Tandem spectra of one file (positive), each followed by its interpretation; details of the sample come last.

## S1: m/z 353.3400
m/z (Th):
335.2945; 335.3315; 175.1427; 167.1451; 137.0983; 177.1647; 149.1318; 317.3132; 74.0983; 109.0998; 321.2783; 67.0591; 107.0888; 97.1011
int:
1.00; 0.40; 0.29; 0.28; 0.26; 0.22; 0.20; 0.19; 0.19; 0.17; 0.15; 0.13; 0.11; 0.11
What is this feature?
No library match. No confident formula. Low-mass fragments fit 149.1318 C11H17+, 97.1011 C7H13+. Retention 2.4 min.

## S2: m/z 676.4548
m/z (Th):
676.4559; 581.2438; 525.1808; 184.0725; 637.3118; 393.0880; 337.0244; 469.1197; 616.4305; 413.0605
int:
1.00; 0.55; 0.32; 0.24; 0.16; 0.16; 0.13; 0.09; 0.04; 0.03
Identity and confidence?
Best ion formula, uncertain: C35H67NO9P+. Retention 2.6 min.

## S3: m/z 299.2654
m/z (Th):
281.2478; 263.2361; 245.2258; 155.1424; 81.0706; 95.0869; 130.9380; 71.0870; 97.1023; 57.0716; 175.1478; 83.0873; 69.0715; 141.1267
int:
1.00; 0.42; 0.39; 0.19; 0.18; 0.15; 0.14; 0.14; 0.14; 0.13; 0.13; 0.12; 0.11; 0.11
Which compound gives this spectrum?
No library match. No confident formula. Low-mass fragments fit 81.0706 C6H9+. Retention 2.9 min.

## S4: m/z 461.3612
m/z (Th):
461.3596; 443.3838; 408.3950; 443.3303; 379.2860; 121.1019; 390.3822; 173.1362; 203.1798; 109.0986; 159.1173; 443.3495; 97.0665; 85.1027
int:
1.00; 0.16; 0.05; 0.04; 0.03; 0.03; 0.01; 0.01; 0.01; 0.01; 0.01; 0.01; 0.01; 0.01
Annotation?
Best ion formula, uncertain: C29H49O4+. This ion alone may not settle the call. Retention 3.0 min.

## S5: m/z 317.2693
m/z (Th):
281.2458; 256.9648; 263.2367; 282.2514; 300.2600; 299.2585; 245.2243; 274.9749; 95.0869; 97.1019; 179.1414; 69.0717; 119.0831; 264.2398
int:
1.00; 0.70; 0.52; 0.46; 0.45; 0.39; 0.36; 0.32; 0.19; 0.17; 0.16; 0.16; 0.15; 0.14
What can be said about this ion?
Likely formula C18H36O4 ([M+H]+, ion C18H37O4+). Retention 3.1 min.

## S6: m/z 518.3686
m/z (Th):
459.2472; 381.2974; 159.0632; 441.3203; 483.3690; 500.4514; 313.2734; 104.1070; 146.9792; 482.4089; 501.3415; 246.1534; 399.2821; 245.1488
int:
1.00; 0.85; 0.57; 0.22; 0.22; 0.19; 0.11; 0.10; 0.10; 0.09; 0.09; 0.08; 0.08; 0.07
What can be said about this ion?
Best ion formula, uncertain: C27H52NO8+. The call may need more than this one scan. Retention 3.1 min.

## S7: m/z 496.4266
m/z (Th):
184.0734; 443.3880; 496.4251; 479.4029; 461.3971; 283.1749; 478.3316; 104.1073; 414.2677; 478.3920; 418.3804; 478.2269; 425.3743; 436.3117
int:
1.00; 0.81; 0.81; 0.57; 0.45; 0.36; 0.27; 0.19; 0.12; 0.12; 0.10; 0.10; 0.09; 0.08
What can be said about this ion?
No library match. No confident formula. Losses from the precursor: C6H6 to 418.3804. Low-mass fragments fit 104.1073 C5H14NO+. Retention 3.2 min.

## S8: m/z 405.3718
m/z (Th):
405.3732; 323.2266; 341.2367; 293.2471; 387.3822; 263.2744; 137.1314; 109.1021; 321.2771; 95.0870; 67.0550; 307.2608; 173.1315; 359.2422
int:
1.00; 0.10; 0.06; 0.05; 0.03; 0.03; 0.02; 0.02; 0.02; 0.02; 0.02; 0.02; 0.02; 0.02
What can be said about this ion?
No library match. No confident formula. Low-mass fragments fit 109.1021 C8H13+, 67.0550 C5H7+. Retention 3.2 min.

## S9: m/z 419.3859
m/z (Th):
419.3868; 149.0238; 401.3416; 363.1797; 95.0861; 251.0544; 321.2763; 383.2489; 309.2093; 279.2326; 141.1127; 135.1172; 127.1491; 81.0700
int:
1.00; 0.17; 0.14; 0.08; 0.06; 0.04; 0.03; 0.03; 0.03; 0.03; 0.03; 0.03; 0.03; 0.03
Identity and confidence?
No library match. No confident formula. Low-mass fragments fit 135.1172 C10H15+, 127.1491 C9H19+, 95.0861 C7H11+, 81.0700 C6H9+. Retention 3.3 min.

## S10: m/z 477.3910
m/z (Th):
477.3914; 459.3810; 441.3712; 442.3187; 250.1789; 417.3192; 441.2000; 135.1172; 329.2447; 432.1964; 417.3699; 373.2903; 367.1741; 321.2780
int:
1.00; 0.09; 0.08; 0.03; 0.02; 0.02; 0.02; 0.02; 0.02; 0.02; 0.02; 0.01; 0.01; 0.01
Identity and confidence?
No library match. No confident formula. Losses from the precursor: H2O to 459.3810, 2 H2O to 441.3712, C2H4O2 to 417.3699. Low-mass fragments fit 135.1172 C10H15+. Retention 3.3 min.

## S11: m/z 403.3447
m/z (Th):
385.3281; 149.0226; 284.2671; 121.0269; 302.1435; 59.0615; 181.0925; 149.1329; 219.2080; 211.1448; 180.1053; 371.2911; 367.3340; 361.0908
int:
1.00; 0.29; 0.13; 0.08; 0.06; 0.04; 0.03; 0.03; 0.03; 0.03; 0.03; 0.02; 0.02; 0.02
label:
C23H45O4+ loss of H2O; -; -; -; -; -; -; -; -; -; -; -; -; -
Identity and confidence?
Likely formula C23H46O5 ([M+H]+, ion C23H47O5+). A better scan would help confirm this. Retention 3.5 min.
Structure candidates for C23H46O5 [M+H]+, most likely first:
[3-hydroxy-2,2-bis(hydroxymethyl)propyl] octadecanoate, CCCCCCCCCCCCCCCCCC(=O)OCC(CO)(CO)CO 0.13
CC(CCC(C(=O)OCC(CO)(CO)CO)C(C)CC(C)(C)C)CC(C)(C)C 0.03
none of these 0.84

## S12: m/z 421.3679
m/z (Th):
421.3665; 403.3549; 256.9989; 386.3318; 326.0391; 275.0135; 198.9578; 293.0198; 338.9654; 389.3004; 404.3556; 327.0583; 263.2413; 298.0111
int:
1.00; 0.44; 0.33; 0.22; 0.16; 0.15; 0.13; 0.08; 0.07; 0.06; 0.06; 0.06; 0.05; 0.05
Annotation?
Best ion formula, uncertain: C27H49O3+. Retention 3.5 min.

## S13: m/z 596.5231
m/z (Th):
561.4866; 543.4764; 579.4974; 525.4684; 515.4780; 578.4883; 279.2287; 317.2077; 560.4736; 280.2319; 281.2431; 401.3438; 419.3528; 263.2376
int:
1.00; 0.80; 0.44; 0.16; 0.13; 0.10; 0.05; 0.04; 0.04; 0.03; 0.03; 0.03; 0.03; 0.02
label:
C36H65O4+ loss of H2O + NH3; C36H63O3+ loss of 2 H2O + NH3; C36H67O5+ loss of NH3; C36H61O2+ loss of H9NO3; C35H63O2+ loss of CH7NO3; -; -; -; -; -; -; -; -; -
Best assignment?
Best ion formula, uncertain: C36H70NO5+. Retention 3.6 min.

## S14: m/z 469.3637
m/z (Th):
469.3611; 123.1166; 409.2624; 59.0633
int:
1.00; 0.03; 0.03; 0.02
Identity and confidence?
Best ion formula, uncertain: C29H50NaO3+. This ion alone may not settle the call. Retention 3.7 min.

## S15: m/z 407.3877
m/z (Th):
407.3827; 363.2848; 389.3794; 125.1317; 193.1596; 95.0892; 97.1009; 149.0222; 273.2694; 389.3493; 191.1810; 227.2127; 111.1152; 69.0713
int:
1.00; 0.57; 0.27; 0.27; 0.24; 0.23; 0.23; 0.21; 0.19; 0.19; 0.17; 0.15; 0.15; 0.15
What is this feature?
Best ion formula, uncertain: C27H51O2+. Retention 3.9 min.

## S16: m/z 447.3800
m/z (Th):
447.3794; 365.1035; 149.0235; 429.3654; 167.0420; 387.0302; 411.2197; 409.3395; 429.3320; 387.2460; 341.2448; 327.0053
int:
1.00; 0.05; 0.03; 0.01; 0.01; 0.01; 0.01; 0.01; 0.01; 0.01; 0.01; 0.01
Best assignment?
Best ion formula, uncertain: C29H51O3+. A better scan would help confirm this. Retention 4.1 min.

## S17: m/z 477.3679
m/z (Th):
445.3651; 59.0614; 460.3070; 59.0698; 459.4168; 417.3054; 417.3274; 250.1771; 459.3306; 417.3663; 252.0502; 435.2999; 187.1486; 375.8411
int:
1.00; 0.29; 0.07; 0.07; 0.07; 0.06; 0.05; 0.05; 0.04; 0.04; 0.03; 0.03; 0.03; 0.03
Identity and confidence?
Best ion formula, uncertain: C28H49N2O4+. This ion alone may not settle the call. Retention 4.9 min.

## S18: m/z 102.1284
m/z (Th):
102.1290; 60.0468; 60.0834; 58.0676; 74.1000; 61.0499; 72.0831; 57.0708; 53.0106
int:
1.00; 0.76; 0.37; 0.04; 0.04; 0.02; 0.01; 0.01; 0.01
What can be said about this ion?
Best ion formula, uncertain: C6H16N+. Retention 4.9 min.

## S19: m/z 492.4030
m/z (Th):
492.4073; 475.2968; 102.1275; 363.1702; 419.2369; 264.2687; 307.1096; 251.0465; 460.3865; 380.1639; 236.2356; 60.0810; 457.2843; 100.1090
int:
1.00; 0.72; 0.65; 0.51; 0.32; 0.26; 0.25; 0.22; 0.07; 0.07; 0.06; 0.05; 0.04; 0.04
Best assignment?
Best ion formula, uncertain: C30H54NO4+. The call may need more than this one scan. Retention 5.1 min.

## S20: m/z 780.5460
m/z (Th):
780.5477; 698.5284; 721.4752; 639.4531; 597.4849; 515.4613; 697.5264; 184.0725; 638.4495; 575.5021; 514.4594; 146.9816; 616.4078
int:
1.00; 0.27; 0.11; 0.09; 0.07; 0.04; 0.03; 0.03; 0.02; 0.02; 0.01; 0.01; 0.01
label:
precursor; -; C39H71NaO8P+ loss of C3H9N; C40H64O4P+; -; -; -; -; -; -; -; C2H5NaO4P+; -
Which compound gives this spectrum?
Best ion formula, uncertain: C42H80NNaO8P+. This ion alone may not settle the call. Retention 5.2 min.

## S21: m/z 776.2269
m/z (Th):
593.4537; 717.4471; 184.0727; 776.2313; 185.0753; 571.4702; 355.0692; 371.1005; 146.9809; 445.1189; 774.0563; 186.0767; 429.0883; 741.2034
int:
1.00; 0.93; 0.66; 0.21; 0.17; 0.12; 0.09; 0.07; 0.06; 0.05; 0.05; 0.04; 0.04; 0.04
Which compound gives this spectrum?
Likely siloxane background ion. A better scan would help confirm this. Retention 5.6 min.

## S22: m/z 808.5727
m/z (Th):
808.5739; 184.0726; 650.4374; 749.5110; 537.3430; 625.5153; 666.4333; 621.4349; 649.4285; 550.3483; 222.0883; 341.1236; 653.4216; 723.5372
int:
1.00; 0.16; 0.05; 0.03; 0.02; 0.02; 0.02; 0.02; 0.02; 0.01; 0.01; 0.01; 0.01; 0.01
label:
precursor; C5H15NO4P+; C33H65NO9P+; -; -; -; C33H65NO10P+; -; -; C27H53NO8P+; C8H17NO4P+; C16H21O8+; -; -
Best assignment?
Best ion formula, uncertain: C42H83NO11P+. Retention 5.8 min.
Structure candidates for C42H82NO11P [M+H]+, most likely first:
CCCCCCCCCCCCCCCC(=O)OCC(COP(=O)([O-])OCC[N+](C)(C)C)OC(=O)CCCCCCCC1OOC(CCCCCCCC)O1 0.33
CCCCCCCCCCCCCCCC(=O)OCC(COP(=O)(O)OCCN(C)CC)OC(=O)CCCCCCCC1OOC(CCCCCCCC)O1 0.03
none of these 0.64

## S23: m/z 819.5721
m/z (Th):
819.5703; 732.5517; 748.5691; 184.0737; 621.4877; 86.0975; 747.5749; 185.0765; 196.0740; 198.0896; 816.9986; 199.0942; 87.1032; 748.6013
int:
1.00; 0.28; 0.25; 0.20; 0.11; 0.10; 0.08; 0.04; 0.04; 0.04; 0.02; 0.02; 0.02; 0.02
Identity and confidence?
Best ion formula, uncertain: C45H82NNaO8P+. What was isolated is the M+1 isotope of that ion. Retention 6.2 min.

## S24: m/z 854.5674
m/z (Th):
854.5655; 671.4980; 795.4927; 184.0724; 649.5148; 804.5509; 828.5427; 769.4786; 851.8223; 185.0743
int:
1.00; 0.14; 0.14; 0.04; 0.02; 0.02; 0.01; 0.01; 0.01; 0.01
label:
precursor; -; C45H73NaO8P+ loss of C3H9N; -; -; -; -; C43H71NaO8P+ loss of C5H11N; -; -
Best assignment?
Likely formula C48H82NO8P ([M+Na]+, ion C48H82NNaO8P+). Retention 6.2 min.

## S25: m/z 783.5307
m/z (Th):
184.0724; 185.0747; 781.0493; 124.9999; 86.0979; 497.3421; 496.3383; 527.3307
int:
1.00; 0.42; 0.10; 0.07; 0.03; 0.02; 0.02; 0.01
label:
C5H15NO4P+; -; -; C2H6O4P+; -; -; -; -
Best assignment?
Probably PC 34:6;O, C42H72NO9P, as [M+NH4]+. Retention 6.3 min.

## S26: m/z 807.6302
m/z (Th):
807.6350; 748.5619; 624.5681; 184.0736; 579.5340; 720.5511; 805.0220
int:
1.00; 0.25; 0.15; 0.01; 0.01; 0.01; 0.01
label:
precursor; C42H80NNaO6P+ loss of C3H9N; -; -; -; -; -
Annotation?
Probably SM 40:2;O2, C45H89N2O6P, as [M+Na]+. A better scan would help confirm this. Retention 7.3 min.

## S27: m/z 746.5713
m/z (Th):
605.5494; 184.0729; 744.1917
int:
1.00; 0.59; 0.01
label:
C39H73O4+; C5H15NO4P+; -
What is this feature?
Best ion formula, uncertain: C41H81NO8P+. Retention 7.5 min.

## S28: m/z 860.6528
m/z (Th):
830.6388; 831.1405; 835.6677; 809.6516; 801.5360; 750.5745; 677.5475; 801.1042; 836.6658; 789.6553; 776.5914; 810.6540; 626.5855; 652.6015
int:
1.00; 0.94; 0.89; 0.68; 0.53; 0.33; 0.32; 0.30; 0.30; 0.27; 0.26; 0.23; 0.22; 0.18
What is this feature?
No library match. No confident formula. Losses from the precursor: CH2O to 830.6388. Retention 7.9 min.

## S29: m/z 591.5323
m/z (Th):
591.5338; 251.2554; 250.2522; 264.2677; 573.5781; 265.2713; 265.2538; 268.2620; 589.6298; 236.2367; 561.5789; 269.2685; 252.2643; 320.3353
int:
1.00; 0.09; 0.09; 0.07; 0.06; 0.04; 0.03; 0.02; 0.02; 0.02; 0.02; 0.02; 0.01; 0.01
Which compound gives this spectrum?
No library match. No confident formula. Retention 8.2 min.

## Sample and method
Organism or sample type: Homo sapiens
Preparation in this study: Serum lipid extraction.
Clinical group: benign multiple sclerosis
Method: LC-QTOF positive mode
Material: serum
Title: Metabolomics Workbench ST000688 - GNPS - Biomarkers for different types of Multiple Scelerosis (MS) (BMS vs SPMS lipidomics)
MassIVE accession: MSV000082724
